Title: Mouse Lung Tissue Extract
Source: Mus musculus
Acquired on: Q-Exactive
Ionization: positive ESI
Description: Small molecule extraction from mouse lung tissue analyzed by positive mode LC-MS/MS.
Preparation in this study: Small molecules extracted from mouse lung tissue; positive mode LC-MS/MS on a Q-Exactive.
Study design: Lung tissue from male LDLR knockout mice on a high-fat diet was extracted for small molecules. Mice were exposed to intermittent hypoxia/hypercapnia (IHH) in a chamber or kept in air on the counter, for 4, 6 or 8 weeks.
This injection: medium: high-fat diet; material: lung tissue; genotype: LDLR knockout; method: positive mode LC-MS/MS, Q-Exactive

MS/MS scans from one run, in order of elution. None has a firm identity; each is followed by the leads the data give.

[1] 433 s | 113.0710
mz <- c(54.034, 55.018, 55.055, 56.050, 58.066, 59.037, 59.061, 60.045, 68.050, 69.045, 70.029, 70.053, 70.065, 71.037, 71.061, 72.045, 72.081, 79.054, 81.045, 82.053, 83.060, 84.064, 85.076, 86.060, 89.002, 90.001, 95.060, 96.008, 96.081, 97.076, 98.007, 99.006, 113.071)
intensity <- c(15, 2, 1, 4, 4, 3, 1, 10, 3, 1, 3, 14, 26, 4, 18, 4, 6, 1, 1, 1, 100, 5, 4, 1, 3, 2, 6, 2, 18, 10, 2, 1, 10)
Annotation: Likely formula C5H8N2O ([M+H]+, ion C5H9N2O+). Confidence 0.78.
Peak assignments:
54.034 C3H4N+ loss of C2H5NO
56.050 C3H6N+ loss of C2H3NO
58.066 C3H8N+ loss of C2HNO
60.045 C2H6NO+ loss of C3H3N
70.065 C4H8N+ loss of HNCO
71.061 C3H7N2+ loss of C2H2O
83.060 C4H7N2+ loss of CH2O
85.076 C4H9N2+ loss of CO
95.060 C5H7N2+ loss of H2O
113.071 precursor

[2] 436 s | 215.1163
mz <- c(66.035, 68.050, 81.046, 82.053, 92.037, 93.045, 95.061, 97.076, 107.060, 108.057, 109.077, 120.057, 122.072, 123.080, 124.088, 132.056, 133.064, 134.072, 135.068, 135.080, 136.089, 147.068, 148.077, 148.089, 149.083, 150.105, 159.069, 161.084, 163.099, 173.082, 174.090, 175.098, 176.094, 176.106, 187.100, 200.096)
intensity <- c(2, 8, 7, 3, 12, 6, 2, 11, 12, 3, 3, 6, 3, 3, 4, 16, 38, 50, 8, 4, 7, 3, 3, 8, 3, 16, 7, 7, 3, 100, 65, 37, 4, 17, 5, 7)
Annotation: By mass alone: 107.060 C6H7N2+, 97.076 C5H9N2+, 81.046 C4H5N2+, 68.050 C4H6N+. No formula scored well. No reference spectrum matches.

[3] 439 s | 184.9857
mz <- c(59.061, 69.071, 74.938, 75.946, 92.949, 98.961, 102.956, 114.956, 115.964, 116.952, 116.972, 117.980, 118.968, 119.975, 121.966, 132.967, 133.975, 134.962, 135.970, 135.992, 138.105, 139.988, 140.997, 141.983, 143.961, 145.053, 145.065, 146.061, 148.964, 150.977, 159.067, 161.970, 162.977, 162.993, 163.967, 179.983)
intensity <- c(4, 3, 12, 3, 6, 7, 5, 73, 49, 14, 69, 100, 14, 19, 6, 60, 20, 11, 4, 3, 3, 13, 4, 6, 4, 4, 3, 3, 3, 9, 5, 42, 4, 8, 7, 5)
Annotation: Reads as inorganic or metal-containing ion. Confidence 0.80.

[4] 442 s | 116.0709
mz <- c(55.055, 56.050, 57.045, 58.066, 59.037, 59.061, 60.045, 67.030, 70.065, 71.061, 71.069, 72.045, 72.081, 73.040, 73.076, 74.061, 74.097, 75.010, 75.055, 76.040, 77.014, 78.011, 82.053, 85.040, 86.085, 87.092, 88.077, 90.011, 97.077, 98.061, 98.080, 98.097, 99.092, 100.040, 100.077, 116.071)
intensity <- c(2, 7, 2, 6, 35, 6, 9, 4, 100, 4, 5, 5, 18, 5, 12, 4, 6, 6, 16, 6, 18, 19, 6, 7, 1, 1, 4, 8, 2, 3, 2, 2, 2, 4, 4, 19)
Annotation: [M+H]+ of C5H9NO2, probably Proline, O=C(O)C1CCCN1. Confidence 0.71.
Peak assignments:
56.050 C3H6N+ loss of C2H4O2
58.066 C3H8N+ loss of C2H2O2
60.045 C2H6NO+ loss of C3H4O
70.065 C4H8N+ pyrrolinium (proline/pyrrolidine immonium)
72.045 C3H6NO+ loss of C2H4O
72.081 C4H10N+ loss of CO2
74.061 C3H8NO+ loss of C2H2O
76.040 C2H6NO2+ loss of C3H4
116.071 precursor
Structure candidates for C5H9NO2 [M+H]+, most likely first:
Proline, O=C(O)C1CCCN1: 0.71
2-(prop-1-enylamino)acetic acid, CC=CNCC(=O)O: 0.05
something else: 0.24

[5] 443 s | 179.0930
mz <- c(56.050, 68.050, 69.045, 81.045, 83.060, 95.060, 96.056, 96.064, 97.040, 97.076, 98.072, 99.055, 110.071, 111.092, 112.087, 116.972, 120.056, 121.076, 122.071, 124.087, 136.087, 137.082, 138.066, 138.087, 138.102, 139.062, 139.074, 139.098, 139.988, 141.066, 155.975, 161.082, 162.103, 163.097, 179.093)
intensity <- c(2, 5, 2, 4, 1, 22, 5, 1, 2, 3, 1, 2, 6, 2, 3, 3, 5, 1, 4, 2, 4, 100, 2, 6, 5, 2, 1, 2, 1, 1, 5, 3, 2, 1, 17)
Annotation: Likely formula C8H10N4O ([M+H]+, ion C8H11N4O+). Confidence 0.84.
Peak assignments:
68.050 C4H6N+
95.060 C5H7N2+ loss of C3H4N2O
96.056 C4H6N3+ loss of C4H5NO
110.071 C5H8N3+ loss of C3H3NO
120.056 C6H6N3+ loss of C2H5NO
122.071 C6H8N3+ loss of C2H3NO
136.087 C7H10N3+ loss of HNCO
137.082 C6H9N4+ loss of C2H2O
179.093 precursor

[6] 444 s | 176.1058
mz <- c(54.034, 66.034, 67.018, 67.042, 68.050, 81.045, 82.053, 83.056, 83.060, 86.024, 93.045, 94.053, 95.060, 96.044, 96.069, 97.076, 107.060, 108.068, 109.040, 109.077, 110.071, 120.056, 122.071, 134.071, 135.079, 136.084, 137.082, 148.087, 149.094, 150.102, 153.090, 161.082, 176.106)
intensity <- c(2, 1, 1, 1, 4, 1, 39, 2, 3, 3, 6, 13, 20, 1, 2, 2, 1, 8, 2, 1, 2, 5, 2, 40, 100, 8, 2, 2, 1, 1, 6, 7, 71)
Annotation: No formula scored well. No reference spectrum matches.

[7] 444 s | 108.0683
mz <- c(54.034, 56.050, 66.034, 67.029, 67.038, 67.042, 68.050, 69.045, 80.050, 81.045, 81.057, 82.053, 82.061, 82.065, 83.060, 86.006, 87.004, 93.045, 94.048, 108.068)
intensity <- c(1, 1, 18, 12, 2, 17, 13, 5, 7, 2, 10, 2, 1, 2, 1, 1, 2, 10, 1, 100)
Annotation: Neutral losses: HCN to 81.057. By mass alone: 93.045 C5H5N2+, 81.045 C4H5N2+, 80.050 C5H6N+, 69.045 C3H5N2+, 68.050 C4H6N+, 67.029 C3H3N2+, 66.034 C4H4N+. No formula scored well. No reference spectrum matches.

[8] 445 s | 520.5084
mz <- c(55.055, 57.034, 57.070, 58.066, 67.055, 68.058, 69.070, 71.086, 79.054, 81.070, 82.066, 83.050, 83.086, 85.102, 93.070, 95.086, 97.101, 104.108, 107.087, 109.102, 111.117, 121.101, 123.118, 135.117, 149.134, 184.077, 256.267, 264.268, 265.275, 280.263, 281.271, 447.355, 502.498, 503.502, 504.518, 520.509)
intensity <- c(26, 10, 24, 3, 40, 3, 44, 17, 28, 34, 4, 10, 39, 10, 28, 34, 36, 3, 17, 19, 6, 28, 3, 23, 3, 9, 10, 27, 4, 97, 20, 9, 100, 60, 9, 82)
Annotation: Likely formula C34H67NO3 ([M+H-H2O]+, ion C34H66NO2+). Confidence 0.72.
Peak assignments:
55.055 C4H7+
57.034 C3H5O+
57.070 C4H9+
67.055 C5H7+
69.070 C5H9+
71.086 C5H11+
79.054 C6H7+
81.070 C6H9+
83.050 C5H7O+
83.086 C6H11+
85.102 C6H13+
93.070 C7H9+
95.086 C7H11+
97.101 C7H13+
109.102 C8H13+
111.117 C8H15+
121.101 C9H13+
135.117 C10H15+
264.268 C18H34N+
280.263 C18H34NO+
502.498 C34H64NO+ loss of H2O
520.509 precursor

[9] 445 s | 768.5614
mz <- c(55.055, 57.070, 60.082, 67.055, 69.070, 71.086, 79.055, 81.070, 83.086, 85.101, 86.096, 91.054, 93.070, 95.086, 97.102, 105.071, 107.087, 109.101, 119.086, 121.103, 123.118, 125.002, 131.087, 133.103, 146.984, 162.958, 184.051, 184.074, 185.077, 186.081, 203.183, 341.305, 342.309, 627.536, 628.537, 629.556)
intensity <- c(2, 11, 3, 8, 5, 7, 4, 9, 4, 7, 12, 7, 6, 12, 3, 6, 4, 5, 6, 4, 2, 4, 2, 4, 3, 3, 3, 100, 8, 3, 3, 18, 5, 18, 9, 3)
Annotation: By mass alone: 119.086 C9H11+, 109.101 C8H13+, 95.086 C7H11+, 93.070 C7H9+, 91.054 C7H7+, 86.096 C5H12N+, 85.101 C6H13+, 81.070 C6H9+, 71.086 C5H11+, 67.055 C5H7+, 57.070 C4H9+. No formula scored well. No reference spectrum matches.

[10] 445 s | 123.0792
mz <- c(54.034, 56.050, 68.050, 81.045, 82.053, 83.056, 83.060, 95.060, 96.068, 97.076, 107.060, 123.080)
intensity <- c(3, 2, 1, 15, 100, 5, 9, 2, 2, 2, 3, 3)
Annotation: By mass alone: 83.060 C4H7N2+, 81.045 C4H5N2+. No formula scored well. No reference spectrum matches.

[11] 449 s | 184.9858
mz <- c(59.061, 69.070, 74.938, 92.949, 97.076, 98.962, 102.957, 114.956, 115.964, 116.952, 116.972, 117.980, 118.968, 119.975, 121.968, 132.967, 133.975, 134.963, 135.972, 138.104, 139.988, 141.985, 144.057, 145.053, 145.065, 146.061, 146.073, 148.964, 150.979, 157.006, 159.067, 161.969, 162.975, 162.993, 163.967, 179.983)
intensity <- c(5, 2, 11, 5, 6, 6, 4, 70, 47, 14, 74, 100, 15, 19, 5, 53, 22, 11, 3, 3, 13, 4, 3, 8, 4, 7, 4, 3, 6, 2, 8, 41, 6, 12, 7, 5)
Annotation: Reads as inorganic or metal-containing ion. Confidence 0.80.

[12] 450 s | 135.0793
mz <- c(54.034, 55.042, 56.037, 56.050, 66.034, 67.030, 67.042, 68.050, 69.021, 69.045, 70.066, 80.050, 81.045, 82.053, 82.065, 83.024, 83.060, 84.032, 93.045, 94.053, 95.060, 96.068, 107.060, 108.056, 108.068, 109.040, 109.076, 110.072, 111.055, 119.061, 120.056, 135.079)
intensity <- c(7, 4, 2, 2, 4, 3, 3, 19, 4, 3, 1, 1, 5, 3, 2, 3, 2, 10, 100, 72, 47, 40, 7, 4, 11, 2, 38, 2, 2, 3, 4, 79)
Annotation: Neutral losses: HCN to 108.068. By mass alone: 107.060 C6H7N2+, 95.060 C5H7N2+, 93.045 C5H5N2+, 68.050 C4H6N+. No formula scored well. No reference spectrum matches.

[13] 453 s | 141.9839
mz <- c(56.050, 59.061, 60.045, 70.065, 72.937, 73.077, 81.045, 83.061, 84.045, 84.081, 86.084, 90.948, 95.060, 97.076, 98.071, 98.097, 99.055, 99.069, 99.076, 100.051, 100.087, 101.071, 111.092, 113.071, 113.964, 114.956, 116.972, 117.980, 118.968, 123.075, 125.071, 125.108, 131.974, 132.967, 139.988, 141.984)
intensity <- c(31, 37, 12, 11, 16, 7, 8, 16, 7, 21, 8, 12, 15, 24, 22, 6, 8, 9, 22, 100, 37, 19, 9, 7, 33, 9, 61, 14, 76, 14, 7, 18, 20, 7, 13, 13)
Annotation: Reads as inorganic or metal-containing ion. A better scan would help confirm this. Confidence 0.74.

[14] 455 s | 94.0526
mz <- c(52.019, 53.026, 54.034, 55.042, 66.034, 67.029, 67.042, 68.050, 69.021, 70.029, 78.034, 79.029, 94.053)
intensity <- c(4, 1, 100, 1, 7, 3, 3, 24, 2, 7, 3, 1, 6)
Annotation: By mass alone: 66.034 C4H4N+, 54.034 C3H4N+. No formula scored well. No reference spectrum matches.

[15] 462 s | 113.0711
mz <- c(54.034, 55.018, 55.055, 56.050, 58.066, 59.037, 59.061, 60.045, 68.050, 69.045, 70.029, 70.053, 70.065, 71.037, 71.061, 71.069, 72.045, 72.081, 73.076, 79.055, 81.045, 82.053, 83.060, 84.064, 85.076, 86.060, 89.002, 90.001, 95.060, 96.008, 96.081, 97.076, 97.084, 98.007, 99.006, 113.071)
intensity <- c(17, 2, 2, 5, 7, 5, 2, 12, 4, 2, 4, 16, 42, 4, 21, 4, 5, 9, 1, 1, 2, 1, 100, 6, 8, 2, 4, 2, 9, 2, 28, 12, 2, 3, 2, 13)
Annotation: Likely formula C5H8N2O ([M+H]+, ion C5H9N2O+). Confidence 0.78.
Peak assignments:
54.034 C3H4N+ loss of C2H5NO
56.050 C3H6N+ loss of C2H3NO
58.066 C3H8N+ loss of C2HNO
60.045 C2H6NO+ loss of C3H3N
70.065 C4H8N+ loss of HNCO
71.061 C3H7N2+ loss of C2H2O
72.045 C3H6NO+ loss of C2H3N
83.060 C4H7N2+ loss of CH2O
85.076 C4H9N2+ loss of CO
95.060 C5H7N2+ loss of H2O
113.071 precursor

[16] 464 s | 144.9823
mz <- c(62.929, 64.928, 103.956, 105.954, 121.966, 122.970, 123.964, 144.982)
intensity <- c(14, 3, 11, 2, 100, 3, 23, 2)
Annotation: Reads as inorganic or metal-containing ion. Confidence 0.80.
